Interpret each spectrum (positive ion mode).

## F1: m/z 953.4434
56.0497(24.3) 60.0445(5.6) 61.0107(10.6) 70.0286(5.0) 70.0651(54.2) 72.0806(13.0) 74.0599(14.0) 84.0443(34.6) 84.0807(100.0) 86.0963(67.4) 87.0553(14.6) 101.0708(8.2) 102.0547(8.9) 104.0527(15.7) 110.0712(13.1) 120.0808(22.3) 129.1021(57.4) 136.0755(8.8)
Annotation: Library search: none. No confident formula. By mass alone: 129.1021 C6H13N2O+, 86.0963 C5H12N+, 84.0807 C5H10N+. Commonly read as 86.0963 (leucine or isoleucine immonium), 84.0807 (lysine or pipecolate immonium), though other structures fit. Observed at 4.6 min.

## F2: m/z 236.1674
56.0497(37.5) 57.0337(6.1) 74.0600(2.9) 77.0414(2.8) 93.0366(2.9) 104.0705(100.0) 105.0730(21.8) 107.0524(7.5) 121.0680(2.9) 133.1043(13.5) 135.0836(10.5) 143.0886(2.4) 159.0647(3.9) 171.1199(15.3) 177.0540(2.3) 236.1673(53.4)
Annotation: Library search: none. Ranked ion formulas (unconfirmed): C11H26NO2S+ 0.81. If right, neutral C11H25NO2S, [M+H]+. By mass alone: 104.0705 C4H10NO2+. Observed at 4.7 min.

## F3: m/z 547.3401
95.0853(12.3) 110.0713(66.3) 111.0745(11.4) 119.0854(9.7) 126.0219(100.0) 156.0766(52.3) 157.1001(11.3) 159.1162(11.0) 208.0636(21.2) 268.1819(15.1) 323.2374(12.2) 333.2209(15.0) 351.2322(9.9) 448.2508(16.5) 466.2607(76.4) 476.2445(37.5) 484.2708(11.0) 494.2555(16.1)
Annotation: Ion formula probably C27H51N2O7S+. Confidence 0.67. Observed at 4.7 min.

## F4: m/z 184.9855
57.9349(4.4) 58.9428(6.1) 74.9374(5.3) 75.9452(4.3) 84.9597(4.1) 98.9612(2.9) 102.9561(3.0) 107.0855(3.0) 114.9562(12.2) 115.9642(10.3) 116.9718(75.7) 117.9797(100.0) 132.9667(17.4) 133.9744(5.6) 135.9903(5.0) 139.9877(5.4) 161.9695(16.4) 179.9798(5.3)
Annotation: Reads as inorganic or metal-containing ion. Confidence 0.80. Observed at 4.7 min.

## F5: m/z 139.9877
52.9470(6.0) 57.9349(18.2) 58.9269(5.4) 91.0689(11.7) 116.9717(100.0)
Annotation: Reads as inorganic or metal-containing ion. Confidence 0.65. Observed at 4.7 min.

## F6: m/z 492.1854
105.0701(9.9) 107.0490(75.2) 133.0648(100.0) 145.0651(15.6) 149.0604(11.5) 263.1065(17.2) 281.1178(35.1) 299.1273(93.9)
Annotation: [M+NH4]+ of C24H26O10; a weak lead is Enterolactone 3''-glucuronide, O=C1OCC(Cc2cccc(OC3OC(C(=O)O)C(O)C(O)C3O)c2)C1Cc1cccc(O)c1 or something close to it. Confidence 0.52. Observed at 4.7 min.
Chance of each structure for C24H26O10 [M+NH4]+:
- Enterolactone 3''-glucuronide, O=C1OCC(Cc2cccc(OC3OC(C(=O)O)C(O)C(O)C3O)c2)C1Cc1cccc(O)c1, p=0.26
- Enterolactone 3'-glucuronide, O=C1OCC(Cc2cccc(O)c2)C1Cc1cccc(OC2OC(C(=O)O)C(O)C(O)C2O)c1, p=0.24
- none of these, p=0.50

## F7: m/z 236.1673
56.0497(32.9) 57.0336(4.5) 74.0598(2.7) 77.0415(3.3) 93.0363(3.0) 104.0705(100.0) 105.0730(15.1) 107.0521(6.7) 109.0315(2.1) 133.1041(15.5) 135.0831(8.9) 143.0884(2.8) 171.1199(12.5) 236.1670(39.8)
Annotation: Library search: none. Ranked ion formulas (unconfirmed): C11H26NO2S+ 0.84. If right, neutral C11H25NO2S, [M+H]+. By mass alone: 104.0705 C4H10NO2+. Observed at 4.7 min.

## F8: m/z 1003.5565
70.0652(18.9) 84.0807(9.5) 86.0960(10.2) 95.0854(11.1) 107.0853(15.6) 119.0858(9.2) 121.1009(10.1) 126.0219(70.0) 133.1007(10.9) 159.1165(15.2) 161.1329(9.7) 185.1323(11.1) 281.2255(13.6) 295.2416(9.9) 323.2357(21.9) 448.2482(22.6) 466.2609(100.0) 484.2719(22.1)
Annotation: Ion formula probably C50H87N2O14S2+. Confidence 0.89. Observed at 4.7 min.
Chance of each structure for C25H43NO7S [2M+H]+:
- CC(CC(=O)NCCS(=O)(=O)O)C1CCC2C3C(O)C(O)C4CC(O)CCC4(C)C3CCC12C (in silico), p=0.17
- CC12CCC(O)CC1CC(O)C1C2CC(O)C2(C)C(CCCC(=O)NCCS(=O)(=O)O)CCC12, p=0.04
- none of these, p=0.79

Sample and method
Species: Mus musculus
Instrument: Q Exactive
Extract: 70% methanol
Material: gallbladder
Genotype: Baat knockout
Title: BAAT knockout mouse metabolome
Tags: Mouse, bile acid, BAAT
